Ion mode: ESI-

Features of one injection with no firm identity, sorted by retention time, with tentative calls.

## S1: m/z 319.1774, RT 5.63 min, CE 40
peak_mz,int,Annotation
277.195,2,
259.183,3,
249.197,3,
241.093,12,
241.040,3,
239.168,3,
239.040,4,
233.073,4,
221.198,2,
217.079,2,
203.075,2,
164.108,3,
130.086,45,C6H12NO2-
121.028,2,
116.071,3,
108.044,4,
96.959,11,
94.029,100,C5H4NO-
80.964,8,
79.956,6,
78.958,4,
66.034,22,C4H4N-
Annotation: Ion formula probably C16H23N4O3-. Estimated probability 0.61.

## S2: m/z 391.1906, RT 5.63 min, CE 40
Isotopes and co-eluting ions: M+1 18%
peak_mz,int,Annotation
291.197,1,
164.068,1,
130.086,3,
96.969,17,H2O4P-
96.959,3,
80.964,6,
79.956,9,
78.958,100,O3P-
Annotation: Ion formula probably C18H32O7P-. Estimated probability 0.67.

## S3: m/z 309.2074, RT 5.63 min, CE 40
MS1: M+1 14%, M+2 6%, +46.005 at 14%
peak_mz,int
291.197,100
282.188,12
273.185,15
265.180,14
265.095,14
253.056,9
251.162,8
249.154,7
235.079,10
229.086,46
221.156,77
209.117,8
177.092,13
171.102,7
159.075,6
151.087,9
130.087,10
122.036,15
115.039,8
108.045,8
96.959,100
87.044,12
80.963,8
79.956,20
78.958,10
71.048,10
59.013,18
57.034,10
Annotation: Precursor loses 2 H2O to 273.185. Small ions: 108.045 C6H6NO-, 87.044 C4H7O2-, 59.013 C2H3O2-, 57.034 C3H5O-. Candidate ion formulas, none certain: C15H33O4S- (60% of fragment height).

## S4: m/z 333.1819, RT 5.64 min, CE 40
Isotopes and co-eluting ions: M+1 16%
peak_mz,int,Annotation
333.179,74,C18H25N2O4- precursor
314.998,3,
300.028,5,
289.193,3,
271.182,3,
253.049,3,
219.113,3,
204.102,100,C12H14NO2-
204.057,3,
191.115,2,
180.994,4,
179.988,4,
178.120,2,
176.107,12,C11H14NO-
175.097,3,
153.000,3,
151.003,5,
147.033,4,
133.051,3,
108.044,27,C6H6NO-
107.010,2,
94.028,2,
80.049,2,
79.956,2,
62.974,2,
Annotation: Ion formula probably C18H25N2O4-. Estimated probability 0.79.

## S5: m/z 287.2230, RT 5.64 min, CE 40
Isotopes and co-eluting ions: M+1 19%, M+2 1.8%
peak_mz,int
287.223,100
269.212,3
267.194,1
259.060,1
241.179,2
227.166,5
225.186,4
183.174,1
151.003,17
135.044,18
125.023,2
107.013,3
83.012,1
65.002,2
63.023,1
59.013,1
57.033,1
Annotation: Precursor loses H2O to 269.212. Small ions: 59.013 C2H3O2-.

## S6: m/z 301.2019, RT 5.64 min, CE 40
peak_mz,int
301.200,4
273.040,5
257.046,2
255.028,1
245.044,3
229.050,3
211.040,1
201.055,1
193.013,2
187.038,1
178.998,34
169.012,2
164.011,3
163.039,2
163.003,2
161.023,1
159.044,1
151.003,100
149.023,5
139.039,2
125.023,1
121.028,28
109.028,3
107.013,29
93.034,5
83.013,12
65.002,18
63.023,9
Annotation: Ion formula probably C16H29O5-. The spectrum may be mixed.

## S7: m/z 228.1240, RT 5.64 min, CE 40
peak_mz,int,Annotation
186.150,6,
184.170,5,
184.135,92,
184.058,31,
183.114,3,
183.060,3,
156.138,8,C9H18NO- loss of C2O3
148.040,3,
146.059,3,
142.063,4,
140.107,3,
130.086,100,C6H12NO2- loss of C5H6O2
116.073,5,
114.091,3,
88.040,24,C3H6NO2-
83.032,5,
82.029,5,C4H4NO-
80.964,8,
74.024,33,C2H4NO2-
Annotation: C11H18NO4-; most likely C11H19NO4 as [M-H]-. No structure assigned. Class: Carboxylic acids and derivatives. Estimated probability 0.85. The spectrum may be mixed.

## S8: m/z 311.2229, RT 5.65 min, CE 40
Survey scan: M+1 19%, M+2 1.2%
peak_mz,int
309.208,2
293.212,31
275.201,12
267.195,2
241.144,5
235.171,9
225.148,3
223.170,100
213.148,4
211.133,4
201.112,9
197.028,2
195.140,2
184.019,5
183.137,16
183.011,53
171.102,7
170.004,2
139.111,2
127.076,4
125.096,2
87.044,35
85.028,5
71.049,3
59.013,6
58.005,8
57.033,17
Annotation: Precursor loses H2O to 293.212, 2 H2O to 275.201. Small ions: 87.044 C4H7O2-, 59.013 C2H3O2-, 57.033 C3H5O-.

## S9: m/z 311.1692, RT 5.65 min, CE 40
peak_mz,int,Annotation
309.204,2,
293.212,28,
275.202,11,
253.181,2,
241.144,4,
235.171,9,
225.148,3,
223.170,100,C14H23O2- loss of C3H4OS
219.267,2,
213.149,4,
211.132,3,
201.113,10,
195.139,3,
184.020,3,
183.138,16,C11H19O2-
183.011,34,C8H7O3S-
171.102,6,C9H15O3-
127.076,4,
87.044,32,C4H7O2-
85.028,6,C4H5O2-
73.029,2,
59.013,5,C2H3O2-
58.005,7,
57.033,13,C3H5O-
Annotation: C17H27O3S-; most likely C17H28O3S as [M-H]-. No structure assigned. This scan alone may not settle the call. Estimated probability 0.84. The spectrum may be mixed.
Structure candidates for C17H28O3S [M-H]-, most likely first: 0.35 4-undecylbenzenesulfonic acid, CCCCCCCCCCCc1ccc(S(=O)(=O)O)cc1 | 0.08 4-undecan-3-ylbenzenesulfonic acid, CCCCCCCCC(CC)c1ccc(S(=O)(=O)O)cc1 | 0.05 C11-LAS, CCCCCCC(CCCC)c1ccc(S(=O)(=O)O)cc1 | 0.52 something else

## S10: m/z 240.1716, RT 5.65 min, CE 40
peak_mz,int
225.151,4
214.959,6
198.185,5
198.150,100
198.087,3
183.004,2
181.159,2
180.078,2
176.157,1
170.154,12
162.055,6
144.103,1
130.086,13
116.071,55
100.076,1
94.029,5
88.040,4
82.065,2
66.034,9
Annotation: Candidate ion formulas, none certain: C12H22N3O2- (72% of fragment height). The first would be C12H23N3O2 as [M-H]-. Assuming C12H22N3O2-: fragments: 198.150 C11H20NO2-, 170.154 C10H20NO-, 130.086 C6H12NO2-, 116.071 C5H10NO2-, 94.029 C5H4NO-, 88.040 C3H6NO2-, 66.034 C4H4N-.

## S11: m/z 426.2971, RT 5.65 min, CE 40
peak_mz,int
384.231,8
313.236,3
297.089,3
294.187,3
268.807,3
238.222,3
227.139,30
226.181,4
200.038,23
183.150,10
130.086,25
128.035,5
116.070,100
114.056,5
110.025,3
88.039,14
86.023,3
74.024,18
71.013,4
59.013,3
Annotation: Small ions: 116.070 C5H10NO2-, 114.056 C5H8NO2-, 88.039 C3H6NO2-, 74.024 C2H4NO2-. Often a marker: 74.024 (glycinate); isomers are possible.

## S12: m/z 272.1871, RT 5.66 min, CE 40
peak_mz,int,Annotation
272.189,30,
228.159,38,C12H22NO3- loss of C2H4O
210.148,13,C12H20NO2- loss of C2H6O2
190.051,14,
184.171,5,
182.154,7,C11H20NO- loss of C3H6O3
146.060,5,C9H8NO-
144.044,6,
130.086,3,
124.039,37,C6H6NO2-
120.052,4,
114.055,3,
99.925,3,
94.028,14,C5H4NO-
88.039,3,
80.964,100,
74.024,58,C2H4NO2-
Annotation: Ion formula probably C14H26NO4-. Estimated probability 0.51. The spectrum may be mixed.
Structure candidates for C14H27NO4 [M-H]-, most likely first: 0.13 Thr-C10:0, CCCCCCCCCC(=O)NC(C(=O)O)C(C)O (in silico) | 0.87 something else

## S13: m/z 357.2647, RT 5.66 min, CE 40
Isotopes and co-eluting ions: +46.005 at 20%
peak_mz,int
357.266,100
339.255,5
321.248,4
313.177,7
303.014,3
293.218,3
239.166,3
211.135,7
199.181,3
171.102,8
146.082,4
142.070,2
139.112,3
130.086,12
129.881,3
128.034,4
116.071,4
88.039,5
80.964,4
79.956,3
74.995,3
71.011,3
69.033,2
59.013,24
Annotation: Small ions: 128.034 C5H6NO3-, 116.071 C5H10NO2-, 88.039 C3H6NO2-, 59.013 C2H3O2-.

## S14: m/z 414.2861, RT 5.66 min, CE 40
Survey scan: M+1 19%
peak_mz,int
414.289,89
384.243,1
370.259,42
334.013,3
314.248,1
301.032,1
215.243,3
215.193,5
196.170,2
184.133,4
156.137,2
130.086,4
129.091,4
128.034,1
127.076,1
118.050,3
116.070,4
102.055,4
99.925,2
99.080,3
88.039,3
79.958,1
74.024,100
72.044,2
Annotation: Candidate ion formulas, none certain: C22H40NO6- (83% of fragment height). The first would be C22H41NO6 as [M-H]-. Assuming C22H40NO6-: fragments: 370.259 C20H36NO5-, 184.133 C10H18NO2-, 102.055 C4H8NO2-, 74.024 C2H4NO2-.

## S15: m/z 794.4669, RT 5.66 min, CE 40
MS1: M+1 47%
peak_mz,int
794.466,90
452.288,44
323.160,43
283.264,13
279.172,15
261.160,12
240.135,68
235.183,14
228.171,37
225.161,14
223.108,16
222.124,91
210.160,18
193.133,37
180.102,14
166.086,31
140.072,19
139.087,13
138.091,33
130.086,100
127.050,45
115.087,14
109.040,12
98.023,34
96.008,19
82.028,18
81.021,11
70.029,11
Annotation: Small ions: 140.072 C7H10NO2-, 115.087 C5H11N2O-, 70.029 C3H4NO-.
